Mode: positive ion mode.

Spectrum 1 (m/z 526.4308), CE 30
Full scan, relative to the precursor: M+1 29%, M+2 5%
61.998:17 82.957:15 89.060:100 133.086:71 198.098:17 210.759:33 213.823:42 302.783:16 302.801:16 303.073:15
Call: Not annotated. Observed at 0.7 min.

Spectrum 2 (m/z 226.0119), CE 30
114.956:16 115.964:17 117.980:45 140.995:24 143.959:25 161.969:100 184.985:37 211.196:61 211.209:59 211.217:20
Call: Reads as inorganic or metal-containing ion. (p = 0.80) The spectrum may be mixed. Observed at 0.8 min.

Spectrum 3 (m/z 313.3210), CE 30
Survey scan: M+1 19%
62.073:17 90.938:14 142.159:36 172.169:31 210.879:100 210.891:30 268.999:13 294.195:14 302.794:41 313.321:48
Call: Tentative composition C19H41N2O+. A better scan would help confirm this. Some main peaks are unassigned, so the spectrum may be mixed. Observed at 0.8 min.

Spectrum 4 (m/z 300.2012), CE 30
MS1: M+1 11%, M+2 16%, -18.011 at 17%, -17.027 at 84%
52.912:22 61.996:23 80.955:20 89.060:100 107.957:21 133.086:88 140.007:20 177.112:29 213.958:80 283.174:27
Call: Tentative composition C12H30NO7+. Some main peaks are unassigned, so the spectrum may be mixed. Observed at 0.8 min.

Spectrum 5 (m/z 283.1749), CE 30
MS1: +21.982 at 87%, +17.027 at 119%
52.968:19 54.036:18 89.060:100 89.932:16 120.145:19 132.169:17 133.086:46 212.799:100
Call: Tentatively Hexaethylene glycol, OCCOCCOCCOCCOCCOCCO (C12H26O7, [M+H]+). Some main peaks are unassigned, so the spectrum may be mixed. Observed at 0.8 min.

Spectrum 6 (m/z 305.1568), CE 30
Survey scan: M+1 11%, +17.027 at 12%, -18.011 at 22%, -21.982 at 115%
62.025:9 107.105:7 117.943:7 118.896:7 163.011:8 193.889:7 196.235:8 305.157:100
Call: Composition C12H26NaO7+; not identified further. This ion alone may not settle the call. Observed at 0.8 min.

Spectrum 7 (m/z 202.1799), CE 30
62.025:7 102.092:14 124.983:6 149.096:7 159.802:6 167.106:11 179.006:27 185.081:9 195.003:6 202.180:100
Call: Tentative composition C11H24NO2+. The call may need more than this one scan. The spectrum may be mixed. Observed at 0.8 min.

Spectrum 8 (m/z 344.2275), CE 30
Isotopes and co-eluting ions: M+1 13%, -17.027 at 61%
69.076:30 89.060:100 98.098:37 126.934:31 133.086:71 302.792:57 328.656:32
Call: Tentatively heptaethylene glycol, OCCOCCOCCOCCOCCOCCOCCO (C14H30O8, [M+NH4]+). Observed at 0.8 min.

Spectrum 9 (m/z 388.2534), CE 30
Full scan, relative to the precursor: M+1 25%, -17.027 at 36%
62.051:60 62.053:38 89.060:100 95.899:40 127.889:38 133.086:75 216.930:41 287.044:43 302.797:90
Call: Likely Octaethylene glycol, OCCOCCOCCOCCOCCOCCOCCOCCO (C16H34O9, [M+NH4]+). Some main peaks are unassigned, so the spectrum may be mixed. Observed at 0.8 min.

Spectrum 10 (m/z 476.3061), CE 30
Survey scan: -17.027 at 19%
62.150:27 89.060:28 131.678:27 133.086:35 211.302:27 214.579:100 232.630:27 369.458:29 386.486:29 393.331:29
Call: Tentative composition C20H46NO11+. Some main peaks are unassigned, so the spectrum may be mixed. Observed at 0.8 min.

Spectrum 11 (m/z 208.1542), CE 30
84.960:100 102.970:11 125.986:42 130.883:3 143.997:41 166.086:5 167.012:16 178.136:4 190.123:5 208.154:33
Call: Tentative composition C9H22NO4+. The call may need more than this one scan. Some main peaks are unassigned, so the spectrum may be mixed. The spectrum may be mixed. Observed at 0.8 min.

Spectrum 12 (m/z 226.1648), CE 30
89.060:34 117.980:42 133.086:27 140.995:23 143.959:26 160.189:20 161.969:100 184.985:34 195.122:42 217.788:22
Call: Losses from the precursor: CH5N to 195.122. The spectrum may be mixed. Observed at 0.8 min.

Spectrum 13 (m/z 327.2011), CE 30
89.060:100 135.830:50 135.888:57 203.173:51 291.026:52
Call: Tentatively heptaethylene glycol, OCCOCCOCCOCCOCCOCCOCCO (C14H30O8, [M+H]+). Some main peaks are unassigned, so the spectrum may be mixed. The spectrum may be mixed. Observed at 0.8 min.

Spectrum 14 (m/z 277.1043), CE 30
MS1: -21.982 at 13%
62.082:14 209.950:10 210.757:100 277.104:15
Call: Composition C10H22KO6+; not identified further. This ion alone may not settle the call. Some main peaks are unassigned, so the spectrum may be mixed. Observed at 0.9 min.

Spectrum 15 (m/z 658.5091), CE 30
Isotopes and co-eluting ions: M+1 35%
54.892:11 77.960:10 89.060:100[C4H9O2+] 133.086:77[C6H13O3+] 177.111:20 274.097:15 302.790:50 465.761:11 551.553:12 587.344:13
Call: Tentative composition C33H72NO11+. A better scan would help confirm this. (p = 0.72). Observed at 0.9 min.
Candidates for C33H68O11 [M+NH4]+, with the chance of each: 19% C13-Alcohol-10-ethoxylate, CCCCCCCCCCCCCOCCOCCOCCOCCOCCOCCOCCOCCOCCOCCO | 81% something else

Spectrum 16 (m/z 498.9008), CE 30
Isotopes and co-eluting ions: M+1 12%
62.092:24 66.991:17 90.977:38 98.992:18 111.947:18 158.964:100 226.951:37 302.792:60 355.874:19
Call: Reads as inorganic or metal-containing ion. (p = 0.65). Observed at 0.9 min.

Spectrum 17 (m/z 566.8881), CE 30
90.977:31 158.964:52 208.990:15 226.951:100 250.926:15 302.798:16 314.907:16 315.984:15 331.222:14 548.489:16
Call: Reads as inorganic or metal-containing ion. (p = 0.80). Observed at 0.9 min.

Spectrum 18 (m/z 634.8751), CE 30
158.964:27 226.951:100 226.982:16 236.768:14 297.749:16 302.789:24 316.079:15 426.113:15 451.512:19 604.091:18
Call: Reads as inorganic or metal-containing ion. (p = 0.65). Observed at 0.9 min.

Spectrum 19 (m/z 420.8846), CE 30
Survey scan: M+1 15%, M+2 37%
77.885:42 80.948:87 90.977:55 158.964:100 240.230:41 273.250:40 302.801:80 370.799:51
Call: Reads as inorganic or metal-containing ion. (p = 0.65). Observed at 0.9 min.

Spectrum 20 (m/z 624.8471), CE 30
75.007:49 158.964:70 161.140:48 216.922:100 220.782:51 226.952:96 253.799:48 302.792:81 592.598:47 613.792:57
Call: Reads as inorganic or metal-containing ion. (p = 0.65). Observed at 0.9 min.

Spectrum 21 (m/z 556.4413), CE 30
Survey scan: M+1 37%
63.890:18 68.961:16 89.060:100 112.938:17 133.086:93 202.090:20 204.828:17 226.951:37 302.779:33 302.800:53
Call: [M+NH4]+ of C28H58O9; a weak lead is Octaethylene glycol monododecyl ether, CCCCCCCCCCCCOCCOCCOCCOCCOCCOCCOCCOCCO or something close to it. Some main peaks are unassigned, so the spectrum may be mixed. Observed at 0.9 min.

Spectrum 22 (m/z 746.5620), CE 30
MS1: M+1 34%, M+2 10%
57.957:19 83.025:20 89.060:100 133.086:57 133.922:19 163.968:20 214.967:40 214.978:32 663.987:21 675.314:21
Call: No confident match or formula. Observed at 0.9 min.

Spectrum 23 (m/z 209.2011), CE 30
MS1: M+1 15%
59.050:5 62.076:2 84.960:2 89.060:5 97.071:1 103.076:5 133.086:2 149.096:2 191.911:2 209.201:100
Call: No confident match or formula. Observed at 0.9 min.

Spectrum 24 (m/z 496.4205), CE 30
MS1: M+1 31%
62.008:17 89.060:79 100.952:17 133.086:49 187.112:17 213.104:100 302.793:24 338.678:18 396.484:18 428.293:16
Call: Not annotated. Observed at 0.9 min.

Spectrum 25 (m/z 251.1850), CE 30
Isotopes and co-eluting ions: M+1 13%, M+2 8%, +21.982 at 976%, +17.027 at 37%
57.034:10[C3H5O+] 59.050:100[C3H7O+] 63.888:5 101.096:6[C6H13O+] 117.091:19[C6H13O2+] 120.050:5 212.901:25 233.799:5 247.107:5
Call: Tentatively Tetrapropylene glycol, CC(O)COC(C)COC(C)COC(C)CO (C12H26O5, [M+H]+). (p = 0.50). Observed at 0.9 min.
Candidates for C12H26O5 [M+H]+, with the chance of each: 50% Tetrapropylene glycol, CC(O)COC(C)COC(C)COC(C)CO | 7% CC(O)COCC(C)OC(C)COCC(C)O | 6% 1-[2-[2-(2-hydroxypropoxy)propoxy]propoxy]propan-2-ol, CC(O)COCC(C)OCC(C)OCC(C)O | 4% 3-[3-[3-(3-hydroxypropoxy)propoxy]propoxy]propan-1-ol, OCCCOCCCOCCCOCCCO | 33% something else

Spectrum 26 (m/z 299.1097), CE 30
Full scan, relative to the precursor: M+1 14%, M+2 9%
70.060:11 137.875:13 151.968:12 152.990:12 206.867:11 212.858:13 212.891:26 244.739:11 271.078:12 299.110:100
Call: Composition C12H20NaO7+; not identified further. This ion alone may not settle the call. Observed at 0.9 min.

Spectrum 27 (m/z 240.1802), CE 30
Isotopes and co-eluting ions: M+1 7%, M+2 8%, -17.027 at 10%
59.050:12[C3H7O+] 73.029:15[C3H5O2+] 89.060:91[C4H9O2+] 107.070:12[C4H11O3+ (*OCCOCCO)] 133.086:58 195.122:100[C8H19O5+ loss of C2H7N] 213.128:17 213.140:46 217.039:16 223.154:11[C10H23O5+ loss of NH3]
Call: Likely 3,6,9,12-Tetraoxatetradecan-1-ol, CCOCCOCCOCCOCCO (C10H22O5, [M+NH4]+). Likely class: Organooxygen compounds. (p = 0.73). Observed at 0.9 min.
Candidates for C10H22O5 [M+NH4]+, with the chance of each: 73% 3,6,9,12-Tetraoxatetradecan-1-ol, CCOCCOCCOCCOCCO | 27% something else

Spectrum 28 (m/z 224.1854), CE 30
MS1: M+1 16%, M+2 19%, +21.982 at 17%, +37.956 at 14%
59.050:16[C3H7O+] 73.065:100[C4H9O+] 89.060:24[C4H9O2+] 117.091:9[C6H13O2+] 121.086:8[C5H13O3+] 131.107:16[C7H15O2+ loss of C3H11NO2] 133.086:8 151.097:11[C6H15O4+ loss of C4H11N] 159.969:11 207.159:8[C10H23O4+ loss of NH3]
Call: Tentative composition C10H26NO4+. (p = 0.55). Observed at 0.9 min.

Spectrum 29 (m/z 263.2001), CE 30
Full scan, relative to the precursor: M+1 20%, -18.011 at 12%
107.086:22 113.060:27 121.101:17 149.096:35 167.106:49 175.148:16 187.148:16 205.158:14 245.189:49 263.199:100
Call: Not annotated. Observed at 0.9 min.

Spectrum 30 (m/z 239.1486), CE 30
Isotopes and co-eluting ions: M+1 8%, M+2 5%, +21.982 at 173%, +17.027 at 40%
89.060:100[C4H9O2+ (*CCOCCO)] 133.086:37[C6H13O3+ (*CCOCCOCCO)] 195.122:3 212.863:17
Call: Likely pentaethylene glycol, OCCOCCOCCOCCOCCO (C10H22O6, [M+H]+). (p = 0.88). Observed at 0.9 min.
Candidates for C10H22O6 [M+H]+, with the chance of each: 88% pentaethylene glycol, OCCOCCOCCOCCOCCO | 12% something else

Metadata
MS platform: Thermo Q Exactive HF-X Orbitrap
Preparation in this study: Cells treated 24 h, MTBE/methanol lipid extraction with SPLASH LIPIDOMIX internal standard; reversed phase C30 LC, Q Exactive HF-X, polarity switching, MS 200-1400 m/z.
Study design: Hep3B liver cells expressing wild type or I148M mutant PNPLA3 were grown with or without oleic acid to study effects on the cellular lipidome. The design crosses genotype with oleic acid supplementation, with three biological replicates and technical injections each.
Method: data-dependent MS2, positive mode
Run type: pooled QC
Sample metadata: chromatography: Reversed phase; Thermo Accucore C30 (150 x 2.1mm,2.6um); material: Hep3B Cells
Data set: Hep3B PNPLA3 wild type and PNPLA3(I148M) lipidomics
